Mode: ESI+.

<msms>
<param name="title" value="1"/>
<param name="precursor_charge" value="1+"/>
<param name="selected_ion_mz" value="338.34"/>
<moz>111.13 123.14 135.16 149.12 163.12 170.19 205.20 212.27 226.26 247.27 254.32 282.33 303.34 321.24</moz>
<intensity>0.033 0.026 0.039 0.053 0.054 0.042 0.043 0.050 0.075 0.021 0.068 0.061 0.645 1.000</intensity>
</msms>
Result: Ion formula C22H44NO+; adduct and structure open. A better scan would help confirm this. tR 41.3 min. CE 35.

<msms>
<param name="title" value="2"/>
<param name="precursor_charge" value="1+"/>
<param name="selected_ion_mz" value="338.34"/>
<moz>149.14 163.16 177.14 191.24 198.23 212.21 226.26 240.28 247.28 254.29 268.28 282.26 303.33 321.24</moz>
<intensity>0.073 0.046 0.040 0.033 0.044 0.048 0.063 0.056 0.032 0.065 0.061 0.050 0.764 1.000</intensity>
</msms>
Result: Ion formula C22H44NO+; adduct and structure open. A better scan would help confirm this. tR 41.4 min. CE 35.

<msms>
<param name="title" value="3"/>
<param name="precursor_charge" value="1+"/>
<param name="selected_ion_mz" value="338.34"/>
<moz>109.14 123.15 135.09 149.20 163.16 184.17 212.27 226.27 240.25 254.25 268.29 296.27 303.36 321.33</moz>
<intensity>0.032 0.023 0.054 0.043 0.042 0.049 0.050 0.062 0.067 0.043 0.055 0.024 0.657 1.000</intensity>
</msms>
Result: Ion formula C22H44NO+; adduct and structure open. A better scan would help confirm this. tR 41.4 min. CE 35.

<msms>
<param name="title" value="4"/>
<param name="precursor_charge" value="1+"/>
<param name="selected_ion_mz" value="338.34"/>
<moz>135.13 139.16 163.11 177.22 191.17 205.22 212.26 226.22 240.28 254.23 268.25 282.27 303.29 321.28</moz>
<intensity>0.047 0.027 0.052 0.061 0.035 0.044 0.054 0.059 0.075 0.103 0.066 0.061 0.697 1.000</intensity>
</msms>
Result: Ion formula C22H44NO+; adduct and structure open. A better scan would help confirm this. tR 41.5 min. CE 35.

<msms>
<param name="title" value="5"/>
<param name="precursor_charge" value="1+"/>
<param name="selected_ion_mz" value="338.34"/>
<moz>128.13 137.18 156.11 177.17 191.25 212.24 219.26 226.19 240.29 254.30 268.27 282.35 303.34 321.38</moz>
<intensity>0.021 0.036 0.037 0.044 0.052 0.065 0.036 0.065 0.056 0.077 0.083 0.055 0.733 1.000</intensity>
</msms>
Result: Ion formula C22H44NO+; adduct and structure open. A better scan would help confirm this. tR 41.6 min. CE 35.

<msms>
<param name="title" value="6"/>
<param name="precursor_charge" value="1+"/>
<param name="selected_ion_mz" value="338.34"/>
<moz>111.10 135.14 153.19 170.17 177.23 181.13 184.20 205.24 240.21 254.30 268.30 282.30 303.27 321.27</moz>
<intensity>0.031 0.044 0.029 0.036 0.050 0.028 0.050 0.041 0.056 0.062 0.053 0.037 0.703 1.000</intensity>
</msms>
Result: Ion formula C22H44NO+; adduct and structure open. A better scan would help confirm this. tR 41.6 min. CE 35.

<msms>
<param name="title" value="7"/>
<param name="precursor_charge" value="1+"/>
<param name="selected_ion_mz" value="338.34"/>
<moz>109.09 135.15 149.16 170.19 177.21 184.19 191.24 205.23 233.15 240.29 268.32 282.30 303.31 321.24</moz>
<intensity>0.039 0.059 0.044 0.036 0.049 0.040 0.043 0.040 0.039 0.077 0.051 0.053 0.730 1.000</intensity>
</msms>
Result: Ion formula C22H44NO+; adduct and structure open. A better scan would help confirm this. tR 41.6 min. CE 35.

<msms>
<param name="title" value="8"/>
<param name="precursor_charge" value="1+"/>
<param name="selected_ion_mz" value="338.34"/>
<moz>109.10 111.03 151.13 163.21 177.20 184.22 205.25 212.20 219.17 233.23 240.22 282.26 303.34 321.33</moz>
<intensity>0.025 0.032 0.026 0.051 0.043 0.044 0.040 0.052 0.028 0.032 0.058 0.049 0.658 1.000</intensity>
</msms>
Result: Ion formula C22H44NO+; adduct and structure open. A better scan would help confirm this. tR 41.6 min. CE 35.

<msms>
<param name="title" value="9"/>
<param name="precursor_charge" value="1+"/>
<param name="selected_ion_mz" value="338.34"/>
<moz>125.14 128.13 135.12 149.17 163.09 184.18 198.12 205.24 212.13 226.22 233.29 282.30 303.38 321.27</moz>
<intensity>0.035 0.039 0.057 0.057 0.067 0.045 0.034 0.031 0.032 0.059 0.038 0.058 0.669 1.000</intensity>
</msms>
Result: Ion formula C22H44NO+; adduct and structure open. A better scan would help confirm this. tR 41.7 min. CE 35.

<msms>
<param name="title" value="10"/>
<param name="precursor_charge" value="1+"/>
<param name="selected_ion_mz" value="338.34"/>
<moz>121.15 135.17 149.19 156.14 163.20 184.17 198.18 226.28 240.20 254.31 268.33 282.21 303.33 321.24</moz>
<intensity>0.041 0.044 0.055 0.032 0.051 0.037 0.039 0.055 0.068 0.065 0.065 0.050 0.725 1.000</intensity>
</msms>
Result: Ion formula C22H44NO+; adduct and structure open. A better scan would help confirm this. tR 41.7 min. CE 35.

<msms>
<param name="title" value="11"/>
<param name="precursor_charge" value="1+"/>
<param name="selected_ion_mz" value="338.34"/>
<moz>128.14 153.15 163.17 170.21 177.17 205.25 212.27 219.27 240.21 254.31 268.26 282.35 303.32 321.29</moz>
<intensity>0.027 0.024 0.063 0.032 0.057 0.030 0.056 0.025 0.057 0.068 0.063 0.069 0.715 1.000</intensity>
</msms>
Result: Ion formula C22H44NO+; adduct and structure open. A better scan would help confirm this. tR 41.7 min. CE 35.

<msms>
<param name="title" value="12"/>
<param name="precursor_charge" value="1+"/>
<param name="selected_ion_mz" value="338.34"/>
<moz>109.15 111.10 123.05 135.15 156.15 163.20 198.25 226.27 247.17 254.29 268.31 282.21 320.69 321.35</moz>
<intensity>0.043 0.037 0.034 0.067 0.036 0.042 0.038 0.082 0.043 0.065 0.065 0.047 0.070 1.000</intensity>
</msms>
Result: Ion formula C22H44NO+; adduct and structure open. A better scan would help confirm this. tR 41.7 min. CE 35.

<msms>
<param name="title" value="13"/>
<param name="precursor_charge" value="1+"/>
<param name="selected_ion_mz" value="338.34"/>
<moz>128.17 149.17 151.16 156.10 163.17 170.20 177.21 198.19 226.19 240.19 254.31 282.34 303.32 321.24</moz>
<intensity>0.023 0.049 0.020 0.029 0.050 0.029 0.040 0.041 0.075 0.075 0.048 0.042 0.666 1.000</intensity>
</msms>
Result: Ion formula C22H44NO+; adduct and structure open. A better scan would help confirm this. tR 41.8 min. CE 35.

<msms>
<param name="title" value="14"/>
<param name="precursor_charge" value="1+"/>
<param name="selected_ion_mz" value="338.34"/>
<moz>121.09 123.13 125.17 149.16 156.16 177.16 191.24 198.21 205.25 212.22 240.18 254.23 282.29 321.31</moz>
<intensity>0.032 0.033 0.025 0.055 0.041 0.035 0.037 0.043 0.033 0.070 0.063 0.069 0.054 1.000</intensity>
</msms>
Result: Ion formula C22H44NO+; adduct and structure open. A better scan would help confirm this. tR 41.8 min. CE 35.

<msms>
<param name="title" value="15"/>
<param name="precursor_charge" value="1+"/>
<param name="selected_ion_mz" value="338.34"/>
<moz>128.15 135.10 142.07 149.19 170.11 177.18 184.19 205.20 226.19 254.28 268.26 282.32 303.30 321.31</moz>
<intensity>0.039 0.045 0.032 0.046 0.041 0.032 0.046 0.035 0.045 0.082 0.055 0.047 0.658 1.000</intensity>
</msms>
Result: Ion formula C22H44NO+; adduct and structure open. A better scan would help confirm this. tR 41.8 min. CE 35.

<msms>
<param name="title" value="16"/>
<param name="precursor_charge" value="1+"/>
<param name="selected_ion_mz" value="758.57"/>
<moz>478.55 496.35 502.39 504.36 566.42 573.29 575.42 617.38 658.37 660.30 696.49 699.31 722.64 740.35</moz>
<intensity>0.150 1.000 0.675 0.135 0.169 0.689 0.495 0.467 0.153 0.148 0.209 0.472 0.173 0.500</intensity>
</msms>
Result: [M+H]+ of C42H80NO8P; a weak lead is CCCCCCCCC=CCCCCCCCC(=O)OCC(COP(=O)(O)OCCNC)OC(=O)CCCCCCCC=CCCCCCCCC or something close to it. tR 41.8 min. CE 35.

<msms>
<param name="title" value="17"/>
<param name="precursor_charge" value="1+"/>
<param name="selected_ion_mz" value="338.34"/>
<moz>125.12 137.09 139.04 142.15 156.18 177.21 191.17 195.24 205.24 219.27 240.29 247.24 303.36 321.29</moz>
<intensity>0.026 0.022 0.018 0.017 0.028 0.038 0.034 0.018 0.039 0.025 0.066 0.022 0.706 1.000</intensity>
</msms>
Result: Ion formula C22H44NO+; adduct and structure open. A better scan would help confirm this. tR 41.9 min. CE 35.

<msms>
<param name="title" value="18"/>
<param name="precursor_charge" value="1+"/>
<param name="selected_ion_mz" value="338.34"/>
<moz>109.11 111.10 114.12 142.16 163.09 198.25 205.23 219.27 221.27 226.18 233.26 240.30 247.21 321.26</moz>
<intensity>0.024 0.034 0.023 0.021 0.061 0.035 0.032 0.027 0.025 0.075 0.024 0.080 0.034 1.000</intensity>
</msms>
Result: Ion formula C22H44NO+; adduct and structure open. A better scan would help confirm this. tR 41.9 min. CE 35.

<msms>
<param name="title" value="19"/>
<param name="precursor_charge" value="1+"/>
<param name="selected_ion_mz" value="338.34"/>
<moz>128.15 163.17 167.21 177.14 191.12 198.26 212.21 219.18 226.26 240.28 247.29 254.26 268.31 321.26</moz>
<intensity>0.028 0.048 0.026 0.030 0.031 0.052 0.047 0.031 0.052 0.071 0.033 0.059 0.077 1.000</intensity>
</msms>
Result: Ion formula C22H44NO+; adduct and structure open. A better scan would help confirm this. tR 41.9 min. CE 35.

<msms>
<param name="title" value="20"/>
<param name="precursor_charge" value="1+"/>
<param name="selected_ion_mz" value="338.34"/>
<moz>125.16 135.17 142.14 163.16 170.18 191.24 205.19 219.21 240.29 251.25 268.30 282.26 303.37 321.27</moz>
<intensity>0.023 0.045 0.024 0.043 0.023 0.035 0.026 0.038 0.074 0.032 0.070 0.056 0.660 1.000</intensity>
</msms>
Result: Ion formula C22H44NO+; adduct and structure open. A better scan would help confirm this. tR 41.9 min. CE 35.

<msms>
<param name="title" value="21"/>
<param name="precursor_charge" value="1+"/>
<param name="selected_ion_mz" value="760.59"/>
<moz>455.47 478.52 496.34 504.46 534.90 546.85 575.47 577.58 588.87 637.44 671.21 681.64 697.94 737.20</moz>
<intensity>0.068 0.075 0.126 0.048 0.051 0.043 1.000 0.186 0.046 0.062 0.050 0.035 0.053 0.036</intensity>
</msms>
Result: Tentative composition C42H83NO8P+. tR 42.4 min. CE 35.

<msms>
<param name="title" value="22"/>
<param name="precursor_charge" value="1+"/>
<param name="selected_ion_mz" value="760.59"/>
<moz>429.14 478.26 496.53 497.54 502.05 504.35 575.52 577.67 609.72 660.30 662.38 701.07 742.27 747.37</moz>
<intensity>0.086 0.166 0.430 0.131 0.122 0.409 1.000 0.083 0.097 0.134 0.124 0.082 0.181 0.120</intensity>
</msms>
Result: Tentative composition C42H83NO8P+. tR 42.4 min. CE 35.

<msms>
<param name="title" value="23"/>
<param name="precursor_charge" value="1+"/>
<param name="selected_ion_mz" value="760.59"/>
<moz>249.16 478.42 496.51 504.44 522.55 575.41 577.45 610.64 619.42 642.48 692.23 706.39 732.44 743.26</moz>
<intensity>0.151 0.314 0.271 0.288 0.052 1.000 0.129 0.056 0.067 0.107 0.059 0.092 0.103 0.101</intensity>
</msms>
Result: Tentative composition C42H83NO8P+. tR 43.0 min. CE 35.

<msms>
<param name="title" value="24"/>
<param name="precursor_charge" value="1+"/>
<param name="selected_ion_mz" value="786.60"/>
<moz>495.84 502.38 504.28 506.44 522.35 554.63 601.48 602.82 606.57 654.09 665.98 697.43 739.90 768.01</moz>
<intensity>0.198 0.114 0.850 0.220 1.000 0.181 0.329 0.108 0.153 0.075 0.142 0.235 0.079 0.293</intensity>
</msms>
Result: Tentative composition C44H85NO8P+. tR 43.1 min. CE 35.

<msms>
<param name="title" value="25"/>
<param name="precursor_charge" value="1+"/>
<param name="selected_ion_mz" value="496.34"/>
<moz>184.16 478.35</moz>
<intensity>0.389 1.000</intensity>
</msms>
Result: Ion formula C24H51NO7P+; adduct and structure open. A better scan would help confirm this. tR 43.2 min. CE 35.

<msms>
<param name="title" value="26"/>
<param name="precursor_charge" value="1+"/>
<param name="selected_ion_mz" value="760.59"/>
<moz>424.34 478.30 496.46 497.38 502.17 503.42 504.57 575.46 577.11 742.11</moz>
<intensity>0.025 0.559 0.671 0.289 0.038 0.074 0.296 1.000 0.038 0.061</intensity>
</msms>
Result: Tentative composition C42H83NO8P+. tR 43.3 min. CE 35.

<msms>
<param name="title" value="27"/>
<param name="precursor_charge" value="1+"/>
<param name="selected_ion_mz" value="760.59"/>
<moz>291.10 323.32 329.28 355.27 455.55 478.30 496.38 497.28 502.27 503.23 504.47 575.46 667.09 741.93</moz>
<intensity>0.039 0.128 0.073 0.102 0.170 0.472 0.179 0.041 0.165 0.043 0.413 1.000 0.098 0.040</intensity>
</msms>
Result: Tentative composition C42H83NO8P+. tR 43.4 min. CE 35.

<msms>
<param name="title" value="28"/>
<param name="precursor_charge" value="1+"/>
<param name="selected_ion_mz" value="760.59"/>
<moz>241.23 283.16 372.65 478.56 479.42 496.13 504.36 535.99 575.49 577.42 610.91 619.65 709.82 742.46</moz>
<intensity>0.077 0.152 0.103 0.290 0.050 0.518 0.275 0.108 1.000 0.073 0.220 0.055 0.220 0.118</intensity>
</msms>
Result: Tentative composition C42H83NO8P+. tR 43.6 min. CE 35.

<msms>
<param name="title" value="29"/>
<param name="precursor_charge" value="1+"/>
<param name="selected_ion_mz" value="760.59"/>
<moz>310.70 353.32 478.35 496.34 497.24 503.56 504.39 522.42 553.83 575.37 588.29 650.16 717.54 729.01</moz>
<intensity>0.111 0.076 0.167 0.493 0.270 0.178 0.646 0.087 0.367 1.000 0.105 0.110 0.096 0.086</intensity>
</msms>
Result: Tentatively the lipid PC 34:1 (C42H83NO8P, [M]+). tR 43.8 min. CE 35.

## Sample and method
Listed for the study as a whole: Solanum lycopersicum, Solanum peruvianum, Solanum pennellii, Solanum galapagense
Acquired on: LTQ-FT (Thermo Fisher Scientific)
Run details: organism: Solanum lycopersicum; tissue: fruit; cultivar: Micro-Tom
Title: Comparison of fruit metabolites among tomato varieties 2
